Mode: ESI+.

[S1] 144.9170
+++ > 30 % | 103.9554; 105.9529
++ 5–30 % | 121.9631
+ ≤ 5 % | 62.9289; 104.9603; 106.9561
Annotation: Reads as inorganic or metal-containing ion. Elutes at 484 s.

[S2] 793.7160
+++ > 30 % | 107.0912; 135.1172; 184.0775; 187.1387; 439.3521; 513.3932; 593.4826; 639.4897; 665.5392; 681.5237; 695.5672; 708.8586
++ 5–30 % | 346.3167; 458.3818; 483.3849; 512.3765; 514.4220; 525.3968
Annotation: No confident match or formula. Elutes at 480 s.

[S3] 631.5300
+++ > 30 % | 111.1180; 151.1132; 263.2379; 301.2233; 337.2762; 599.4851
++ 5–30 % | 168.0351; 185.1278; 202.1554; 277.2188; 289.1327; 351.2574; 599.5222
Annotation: Best ion formula, uncertain: C40H71O5+. Elutes at 475 s.

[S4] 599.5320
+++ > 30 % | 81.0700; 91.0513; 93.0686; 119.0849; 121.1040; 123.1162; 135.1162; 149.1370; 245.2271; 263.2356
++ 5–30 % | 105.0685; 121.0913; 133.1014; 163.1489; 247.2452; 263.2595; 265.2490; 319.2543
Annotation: Unassigned. Elutes at 480 s.

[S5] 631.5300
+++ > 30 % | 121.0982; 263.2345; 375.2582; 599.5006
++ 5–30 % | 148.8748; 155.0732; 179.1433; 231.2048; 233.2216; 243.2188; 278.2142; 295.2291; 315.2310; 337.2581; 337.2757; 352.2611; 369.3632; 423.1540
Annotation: Best ion formula, uncertain: C40H71O5+. Elutes at 474 s.

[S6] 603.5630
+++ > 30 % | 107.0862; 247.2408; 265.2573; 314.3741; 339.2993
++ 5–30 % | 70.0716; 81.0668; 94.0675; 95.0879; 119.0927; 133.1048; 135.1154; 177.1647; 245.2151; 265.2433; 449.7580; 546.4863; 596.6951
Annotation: No annotation. Elutes at 466 s.

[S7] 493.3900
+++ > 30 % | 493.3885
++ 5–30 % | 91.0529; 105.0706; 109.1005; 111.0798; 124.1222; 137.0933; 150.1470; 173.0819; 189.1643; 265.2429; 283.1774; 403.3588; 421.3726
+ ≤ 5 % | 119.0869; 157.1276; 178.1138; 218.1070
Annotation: Best ion formula, uncertain: C30H53O5+. Elutes at 459 s.

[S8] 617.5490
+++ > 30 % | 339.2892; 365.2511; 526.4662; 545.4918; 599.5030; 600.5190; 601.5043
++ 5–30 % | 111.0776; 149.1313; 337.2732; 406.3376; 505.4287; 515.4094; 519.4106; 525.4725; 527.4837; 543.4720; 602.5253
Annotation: No annotation. Elutes at 466 s.

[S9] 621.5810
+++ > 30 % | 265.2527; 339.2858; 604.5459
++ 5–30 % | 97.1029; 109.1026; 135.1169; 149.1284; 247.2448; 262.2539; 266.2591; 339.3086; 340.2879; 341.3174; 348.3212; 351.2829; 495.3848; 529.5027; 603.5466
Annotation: Best ion formula, uncertain: C40H77O4+. This scan alone may not settle the call. Elutes at 472 s.

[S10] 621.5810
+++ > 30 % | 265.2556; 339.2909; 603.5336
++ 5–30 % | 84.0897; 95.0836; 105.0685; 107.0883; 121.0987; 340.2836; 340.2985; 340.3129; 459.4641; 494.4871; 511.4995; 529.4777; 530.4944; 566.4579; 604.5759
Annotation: Best ion formula, uncertain: C40H77O4+. Elutes at 472 s.

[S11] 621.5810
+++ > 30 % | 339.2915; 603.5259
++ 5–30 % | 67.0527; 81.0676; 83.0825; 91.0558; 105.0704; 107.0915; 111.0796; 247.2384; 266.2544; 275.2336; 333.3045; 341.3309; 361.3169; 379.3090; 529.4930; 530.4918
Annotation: Best ion formula, uncertain: C40H77O4+. Elutes at 472 s.

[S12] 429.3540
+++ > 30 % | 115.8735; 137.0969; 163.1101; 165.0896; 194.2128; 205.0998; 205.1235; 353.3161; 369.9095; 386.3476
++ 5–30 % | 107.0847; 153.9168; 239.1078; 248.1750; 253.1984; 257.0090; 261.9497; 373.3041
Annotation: Neutral losses: HNCO to 386.3476. Elutes at 469 s.

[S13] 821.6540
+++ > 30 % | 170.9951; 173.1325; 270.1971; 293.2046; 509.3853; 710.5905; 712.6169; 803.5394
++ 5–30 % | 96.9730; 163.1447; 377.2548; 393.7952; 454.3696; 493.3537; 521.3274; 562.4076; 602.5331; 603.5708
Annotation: No annotation. Elutes at 471 s.

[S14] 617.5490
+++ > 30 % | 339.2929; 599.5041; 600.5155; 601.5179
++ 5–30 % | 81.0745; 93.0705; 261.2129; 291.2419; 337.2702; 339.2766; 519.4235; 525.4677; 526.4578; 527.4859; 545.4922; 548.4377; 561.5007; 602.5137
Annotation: Unassigned. Elutes at 466 s.

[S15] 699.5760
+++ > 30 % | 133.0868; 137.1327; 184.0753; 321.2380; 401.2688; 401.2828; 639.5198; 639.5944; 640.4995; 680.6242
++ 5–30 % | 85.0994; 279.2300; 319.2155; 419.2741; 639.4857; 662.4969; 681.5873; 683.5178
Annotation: No confident match or formula. Elutes at 481 s.

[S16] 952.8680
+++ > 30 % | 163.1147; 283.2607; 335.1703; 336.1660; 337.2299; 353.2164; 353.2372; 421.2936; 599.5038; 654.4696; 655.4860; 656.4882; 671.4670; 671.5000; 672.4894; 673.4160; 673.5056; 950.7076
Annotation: No annotation. Elutes at 464 s.

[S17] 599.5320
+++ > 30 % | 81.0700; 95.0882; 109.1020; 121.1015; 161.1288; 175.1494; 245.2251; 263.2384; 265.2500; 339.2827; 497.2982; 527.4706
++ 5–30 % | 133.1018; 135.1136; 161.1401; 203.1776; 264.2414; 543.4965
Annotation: Unassigned. Elutes at 480 s.

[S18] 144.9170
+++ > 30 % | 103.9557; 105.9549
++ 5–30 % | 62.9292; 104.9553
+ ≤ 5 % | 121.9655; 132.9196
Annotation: Reads as inorganic or metal-containing ion. Elutes at 484 s.

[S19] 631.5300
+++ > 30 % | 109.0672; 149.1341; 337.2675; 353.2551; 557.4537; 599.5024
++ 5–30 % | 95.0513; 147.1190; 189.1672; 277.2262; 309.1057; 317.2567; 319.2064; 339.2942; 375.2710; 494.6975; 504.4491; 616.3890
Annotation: Best ion formula, uncertain: C40H71O5+. This scan alone may not settle the call. Elutes at 475 s.

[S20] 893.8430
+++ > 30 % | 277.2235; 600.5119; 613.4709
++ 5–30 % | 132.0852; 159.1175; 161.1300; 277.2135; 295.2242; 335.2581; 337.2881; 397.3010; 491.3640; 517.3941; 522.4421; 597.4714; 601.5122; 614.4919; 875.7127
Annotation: Unknown. Elutes at 473 s.

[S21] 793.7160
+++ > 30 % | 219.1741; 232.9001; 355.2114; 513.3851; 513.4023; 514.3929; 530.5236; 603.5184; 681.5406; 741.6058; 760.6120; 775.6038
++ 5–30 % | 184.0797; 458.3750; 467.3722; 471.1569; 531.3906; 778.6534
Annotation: Unknown. Elutes at 481 s.

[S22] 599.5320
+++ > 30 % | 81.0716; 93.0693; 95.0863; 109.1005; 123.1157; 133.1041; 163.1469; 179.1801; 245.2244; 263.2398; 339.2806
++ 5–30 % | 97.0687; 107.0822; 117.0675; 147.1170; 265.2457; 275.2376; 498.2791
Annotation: No annotation. Elutes at 480 s.

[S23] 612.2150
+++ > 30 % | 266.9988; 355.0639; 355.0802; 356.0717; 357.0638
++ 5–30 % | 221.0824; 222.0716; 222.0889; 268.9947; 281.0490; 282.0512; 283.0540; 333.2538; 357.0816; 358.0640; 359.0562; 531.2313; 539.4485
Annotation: No confident match or formula. Elutes at 483 s.

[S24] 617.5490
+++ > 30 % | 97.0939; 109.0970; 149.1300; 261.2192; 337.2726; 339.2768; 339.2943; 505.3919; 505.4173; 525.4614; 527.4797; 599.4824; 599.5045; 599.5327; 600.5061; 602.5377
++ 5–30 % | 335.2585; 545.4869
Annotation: No annotation. Elutes at 466 s.

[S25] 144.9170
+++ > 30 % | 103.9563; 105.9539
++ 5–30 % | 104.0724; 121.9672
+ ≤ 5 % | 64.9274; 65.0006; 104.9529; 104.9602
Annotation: Reads as inorganic or metal-containing ion. Elutes at 484 s.

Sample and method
Study organism: Lecanicillium psalliotae
Instrument: Xevo TQ MS
Strain: H35
Data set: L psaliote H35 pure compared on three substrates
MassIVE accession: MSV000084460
